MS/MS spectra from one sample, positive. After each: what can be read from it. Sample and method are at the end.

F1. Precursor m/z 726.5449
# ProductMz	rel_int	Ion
252.230	44	C16H30NO+
259.239	16
276.266	100	C19H34N+
277.267	19
348.288	26	C22H38NO2+
366.298	13	C22H40NO3+
498.461	13
510.463	33
528.473	27	C35H62NO2+
546.487	13	C35H64NO3+
ID: Probably HexCer 35:3;O3, C41H75NO9, as [M+H]+. It comes off at 9.2 min.

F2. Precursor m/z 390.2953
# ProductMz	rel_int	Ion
120.080	100	C8H10N+
142.980	11
144.976	12
153.016	10
165.001	10
166.084	12
167.011	10
168.992	14
200.997	9
203.018	10
ID: Tentatively Phe-C15:0, CCCCCCCCCCCCCCC(=O)NC(Cc1ccccc1)C(=O)O or a related isomer (C24H39NO3, [M+H]+). A better scan would help confirm this. It comes off at 7.8 min.
Candidates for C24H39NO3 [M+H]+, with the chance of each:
  23% Phe-C15:0, CCCCCCCCCCCCCCC(=O)NC(Cc1ccccc1)C(=O)O
  4% methyl 3-phenyl-2-(tetradecanoylamino)propanoate, CCCCCCCCCCCCCC(=O)NC(Cc1ccccc1)C(=O)OC
  73% something else

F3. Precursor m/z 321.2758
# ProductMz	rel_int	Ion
93.070	35	C7H9+
95.086	100	C7H11+
107.086	30	C8H11+
109.100	35	C8H13+
121.099	30	C9H13+
131.084	40	C10H11+
133.101	18	C10H13+
135.118	21	C10H15+
173.132	22	C13H17+
205.194	16	C15H25+
ID: Best ion formula, uncertain: C21H37O2+. It comes off at 9.0 min.

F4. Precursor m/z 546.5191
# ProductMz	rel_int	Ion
123.008	4
135.080	5	C9H11O+
252.264	7
264.266	100	C18H34N+
265.270	22
266.277	5
274.214	4	C18H28NO+
282.277	20	C18H36NO+
317.237	4
544.580	10
ID: Best ion formula, uncertain: C36H68NO2+. A better scan would help confirm this. It comes off at 10.5 min.

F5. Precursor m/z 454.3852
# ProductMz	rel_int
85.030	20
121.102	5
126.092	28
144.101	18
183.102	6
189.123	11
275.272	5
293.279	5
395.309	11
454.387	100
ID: Tentative formulas, best first: C27H52NO4+, score 0.21. Mass differences fit C3H9N to 395.309. Low-mass fragments fit 121.102 C9H13+, 85.030 C4H5O2+. It comes off at 7.3 min.

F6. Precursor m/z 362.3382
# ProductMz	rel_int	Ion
101.071	6
152.978	6
178.163	7
183.020	9
254.919	6
342.318	9
344.326	100	C22H43NNa+ loss of H2O
345.334	16
360.179	6
362.338	84	C22H45NNaO+ (precursor)
ID: Best ion formula, uncertain: C22H45NNaO+. This ion alone may not settle the call. It comes off at 9.3 min.

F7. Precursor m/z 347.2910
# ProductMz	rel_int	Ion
93.071	18	C7H9+
105.068	27	C8H9+
107.086	17	C8H11+
119.085	23	C9H11+
121.099	100	C9H13+
133.098	14
135.116	59	C10H15+
149.132	13	C11H17+
171.115	18	C13H15+
177.161	15
ID: Best ion formula, uncertain: C23H39O2+. A better scan would help confirm this. It comes off at 9.1 min.

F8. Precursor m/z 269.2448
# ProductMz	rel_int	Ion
93.071	32
94.073	17
95.085	19	C7H11+
97.102	17	C7H13+
107.085	100	C8H11+
109.098	19
121.100	63	C9H13+
135.116	44	C10H15+
149.131	27
219.208	18
ID: Probably FA 16:1 methyl ester, C17H32O2, as [M+H]+. It comes off at 8.7 min.

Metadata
Source: Mus musculus
Acquired on: impact
Study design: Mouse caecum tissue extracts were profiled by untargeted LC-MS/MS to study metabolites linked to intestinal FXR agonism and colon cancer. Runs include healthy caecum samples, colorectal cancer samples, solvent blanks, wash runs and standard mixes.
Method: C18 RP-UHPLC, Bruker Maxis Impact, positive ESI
Material: caecum tissue
Health: healthy
Extract: methanol-water (1:1)
Study: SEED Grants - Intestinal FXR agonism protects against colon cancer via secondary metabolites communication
